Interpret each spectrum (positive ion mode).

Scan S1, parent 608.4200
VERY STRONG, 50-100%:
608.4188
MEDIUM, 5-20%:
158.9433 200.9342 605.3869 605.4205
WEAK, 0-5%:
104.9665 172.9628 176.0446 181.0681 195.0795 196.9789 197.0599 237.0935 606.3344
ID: Ion formula probably C31H64NO6P2+. This scan alone may not settle the call. Eluted at 7.9 min.

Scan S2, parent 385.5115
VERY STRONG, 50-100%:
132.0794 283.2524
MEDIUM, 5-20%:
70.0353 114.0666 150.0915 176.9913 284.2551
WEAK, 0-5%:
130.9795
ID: Small ions: 150.0915 C9H12NO+, 114.0666 C4H8N3O+. No formula scored well. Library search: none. Eluted at 5.2 min.

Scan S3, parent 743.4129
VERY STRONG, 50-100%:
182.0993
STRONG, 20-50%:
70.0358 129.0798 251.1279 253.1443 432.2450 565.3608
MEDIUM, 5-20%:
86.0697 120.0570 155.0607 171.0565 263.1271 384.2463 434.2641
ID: Small ions: 155.0607 C10H7N2+. No formula scored well. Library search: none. Eluted at 4.1 min.

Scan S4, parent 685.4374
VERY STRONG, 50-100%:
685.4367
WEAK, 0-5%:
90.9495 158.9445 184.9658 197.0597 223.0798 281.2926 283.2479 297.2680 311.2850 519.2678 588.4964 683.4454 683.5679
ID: Ion formula probably C37H67O7P2+. This scan alone may not settle the call. Eluted at 7.4 min.

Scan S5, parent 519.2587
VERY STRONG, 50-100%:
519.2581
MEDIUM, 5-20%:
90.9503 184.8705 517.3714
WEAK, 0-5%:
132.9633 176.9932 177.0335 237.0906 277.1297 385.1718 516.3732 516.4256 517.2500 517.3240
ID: Ion formula probably C27H34F3N4O3+. This scan alone may not settle the call. Eluted at 8.1 min.

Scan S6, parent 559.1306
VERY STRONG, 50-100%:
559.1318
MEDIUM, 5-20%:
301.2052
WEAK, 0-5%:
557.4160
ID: Ion formula probably C26H25ClN6NaO3S+. This scan alone may not settle the call. Eluted at 6.2 min.

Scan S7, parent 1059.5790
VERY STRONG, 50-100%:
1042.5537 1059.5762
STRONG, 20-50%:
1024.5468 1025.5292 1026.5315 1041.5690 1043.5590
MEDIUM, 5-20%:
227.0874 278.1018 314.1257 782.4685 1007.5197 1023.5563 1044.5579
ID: Precursor loses H2O to 1041.5690, 2 H2O to 1023.5563. No formula scored well. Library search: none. Eluted at 4.4 min.

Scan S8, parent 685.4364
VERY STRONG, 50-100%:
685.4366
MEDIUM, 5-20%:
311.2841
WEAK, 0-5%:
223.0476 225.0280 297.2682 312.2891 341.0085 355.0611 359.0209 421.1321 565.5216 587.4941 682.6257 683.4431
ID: Composition C42H63NaO4P+; not identified further. This ion alone may not settle the call. Eluted at 6.9 min.

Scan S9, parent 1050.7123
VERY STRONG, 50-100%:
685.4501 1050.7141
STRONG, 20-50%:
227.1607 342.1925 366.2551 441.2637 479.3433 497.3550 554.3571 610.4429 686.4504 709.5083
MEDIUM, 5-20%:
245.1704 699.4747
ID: No formula scored well. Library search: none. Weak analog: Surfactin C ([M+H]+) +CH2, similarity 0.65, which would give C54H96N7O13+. Eluted at 6.4 min.

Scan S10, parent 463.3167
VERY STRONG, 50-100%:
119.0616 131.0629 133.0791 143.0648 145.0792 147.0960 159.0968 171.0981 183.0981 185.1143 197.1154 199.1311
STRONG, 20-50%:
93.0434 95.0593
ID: No formula scored well. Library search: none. Eluted at 4.6 min.

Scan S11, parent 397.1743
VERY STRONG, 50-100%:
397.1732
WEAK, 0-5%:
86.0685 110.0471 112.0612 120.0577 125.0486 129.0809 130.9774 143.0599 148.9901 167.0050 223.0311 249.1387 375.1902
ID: Ion formula probably C20H26N2NaO5+. This scan alone may not settle the call. Eluted at 4.6 min.

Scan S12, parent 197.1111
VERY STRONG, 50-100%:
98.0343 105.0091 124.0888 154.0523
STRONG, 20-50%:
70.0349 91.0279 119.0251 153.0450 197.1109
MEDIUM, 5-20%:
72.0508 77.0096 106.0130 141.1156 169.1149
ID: Precursor loses CO to 169.1149. No formula scored well. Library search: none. Eluted at 4.7 min.

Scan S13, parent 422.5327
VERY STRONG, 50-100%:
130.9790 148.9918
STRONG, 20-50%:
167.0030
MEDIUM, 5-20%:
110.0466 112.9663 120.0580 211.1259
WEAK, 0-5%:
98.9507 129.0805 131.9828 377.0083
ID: Likely inorganic or metal-containing ion. Eluted at 4.4 min.

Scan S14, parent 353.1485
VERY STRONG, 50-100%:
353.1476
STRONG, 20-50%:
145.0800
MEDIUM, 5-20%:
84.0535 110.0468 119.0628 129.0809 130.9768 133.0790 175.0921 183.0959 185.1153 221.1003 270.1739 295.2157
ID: Ion formula probably C18H22N2NaO4+. This scan alone may not settle the call. Eluted at 4.2 min.

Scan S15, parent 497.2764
VERY STRONG, 50-100%:
497.2769 [C26H34N8NaO+ precursor]
STRONG, 20-50%:
132.0798 [C9H10N+] 212.0425 [C7H5N6NaO+•] 230.0539 441.2119 [C22H26N8NaO+ (loss of C4H8)]
MEDIUM, 5-20%:
150.0914 [C9H12NO+] 311.2841 442.2160
WEAK, 0-5%:
114.0675 145.0811 232.0557 312.2865 376.2546 495.2533
ID: Ion formula probably C26H34N8NaO+. This scan alone may not settle the call. Eluted at 5.7 min.

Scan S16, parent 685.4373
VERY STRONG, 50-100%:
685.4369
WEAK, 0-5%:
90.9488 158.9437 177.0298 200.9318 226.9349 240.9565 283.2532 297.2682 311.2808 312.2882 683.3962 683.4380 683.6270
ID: Composition C42H63NaO4P+; not identified further. This ion alone may not settle the call. Eluted at 8.0 min.

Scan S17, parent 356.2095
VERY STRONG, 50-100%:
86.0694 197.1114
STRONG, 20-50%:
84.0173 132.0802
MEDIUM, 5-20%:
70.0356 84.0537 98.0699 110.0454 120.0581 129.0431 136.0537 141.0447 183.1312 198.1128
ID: Small ions: 141.0447 C9H5N2+, 132.0802 C9H10N+. No formula scored well. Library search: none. Eluted at 3.2 min.

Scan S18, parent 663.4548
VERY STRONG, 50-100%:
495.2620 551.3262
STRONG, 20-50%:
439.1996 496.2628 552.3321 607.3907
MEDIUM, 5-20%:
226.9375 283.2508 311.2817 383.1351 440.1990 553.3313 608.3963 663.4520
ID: Composition C42H64O4P+; not identified further. This scan alone may not settle the call. Eluted at 8.5 min.

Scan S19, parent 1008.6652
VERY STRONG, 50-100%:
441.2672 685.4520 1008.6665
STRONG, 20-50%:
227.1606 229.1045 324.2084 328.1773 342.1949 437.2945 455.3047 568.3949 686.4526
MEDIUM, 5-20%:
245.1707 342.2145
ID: No formula scored well. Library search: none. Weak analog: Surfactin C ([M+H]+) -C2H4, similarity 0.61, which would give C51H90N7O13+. Eluted at 6.0 min.

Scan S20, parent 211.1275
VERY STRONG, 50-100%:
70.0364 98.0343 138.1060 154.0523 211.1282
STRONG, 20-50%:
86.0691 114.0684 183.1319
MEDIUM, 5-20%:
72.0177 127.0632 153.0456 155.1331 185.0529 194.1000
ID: Precursor loses CO to 183.1319. No formula scored well. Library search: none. Eluted at 3.9 min.

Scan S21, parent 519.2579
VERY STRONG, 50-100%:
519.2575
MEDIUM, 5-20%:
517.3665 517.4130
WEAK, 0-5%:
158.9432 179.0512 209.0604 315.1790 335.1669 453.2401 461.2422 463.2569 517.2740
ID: Ion formula probably C27H34F3N4O3+. This scan alone may not settle the call. Eluted at 8.9 min.

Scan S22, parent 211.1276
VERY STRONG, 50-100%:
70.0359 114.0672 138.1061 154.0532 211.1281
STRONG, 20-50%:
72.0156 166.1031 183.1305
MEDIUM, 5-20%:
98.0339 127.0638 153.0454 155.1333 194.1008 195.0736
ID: Precursor loses NH3 to 194.1008. No formula scored well. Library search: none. Eluted at 2.7 min.

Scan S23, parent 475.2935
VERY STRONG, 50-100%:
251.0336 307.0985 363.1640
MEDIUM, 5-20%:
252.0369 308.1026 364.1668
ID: Ion formula probably C26H35N8O+. This ion alone may not settle the call. Eluted at 5.7 min.

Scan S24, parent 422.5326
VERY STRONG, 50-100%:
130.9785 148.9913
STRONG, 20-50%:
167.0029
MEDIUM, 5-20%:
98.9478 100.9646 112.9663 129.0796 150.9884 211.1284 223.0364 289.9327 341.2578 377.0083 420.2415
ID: Likely inorganic or metal-containing ion. Eluted at 5.0 min.

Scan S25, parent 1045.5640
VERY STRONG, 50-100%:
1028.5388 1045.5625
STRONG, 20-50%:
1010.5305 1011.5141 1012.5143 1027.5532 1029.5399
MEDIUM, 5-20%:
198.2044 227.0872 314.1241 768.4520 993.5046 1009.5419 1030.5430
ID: Precursor loses H2O to 1027.5532, 2 H2O to 1009.5419. No formula scored well. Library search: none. Eluted at 4.2 min.

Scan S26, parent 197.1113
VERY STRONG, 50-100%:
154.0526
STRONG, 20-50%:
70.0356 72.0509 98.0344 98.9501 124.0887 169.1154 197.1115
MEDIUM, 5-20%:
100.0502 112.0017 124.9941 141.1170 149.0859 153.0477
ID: Precursor loses CO to 169.1154. Small ions: 100.0502 C3H6N3O+. No formula scored well. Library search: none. Eluted at 4.0 min.

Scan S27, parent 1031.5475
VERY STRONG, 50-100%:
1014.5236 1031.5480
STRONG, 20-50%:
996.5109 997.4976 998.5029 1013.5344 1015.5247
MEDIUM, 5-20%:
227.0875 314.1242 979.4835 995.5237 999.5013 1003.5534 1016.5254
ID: Precursor loses H2O to 1013.5344, H2O + NH3 to 996.5109, 2 H2O to 995.5237. No formula scored well. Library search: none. Eluted at 4.0 min.

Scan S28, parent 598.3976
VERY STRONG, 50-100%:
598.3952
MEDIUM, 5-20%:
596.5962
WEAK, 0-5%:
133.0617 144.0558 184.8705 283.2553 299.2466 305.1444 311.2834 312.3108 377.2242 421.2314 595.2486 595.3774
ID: Small ions: 144.0558 C8H6N3+. No formula scored well. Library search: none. Eluted at 6.7 min.

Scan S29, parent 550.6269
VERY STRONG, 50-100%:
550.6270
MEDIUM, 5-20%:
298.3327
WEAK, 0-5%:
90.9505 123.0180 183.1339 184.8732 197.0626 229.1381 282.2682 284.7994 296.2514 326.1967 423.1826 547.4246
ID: Likely inorganic or metal-containing ion. This scan alone may not settle the call. Eluted at 7.0 min.

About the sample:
Sample origin: Staphylococcus sp.
Instrument: impact HD
Sample: medium: TSB; extract: SPE HLB, 100% MeOH elution; setting: human skin isolate; material: culture extract of skin isolate
Data set: Human Skin Microbiome Isolates
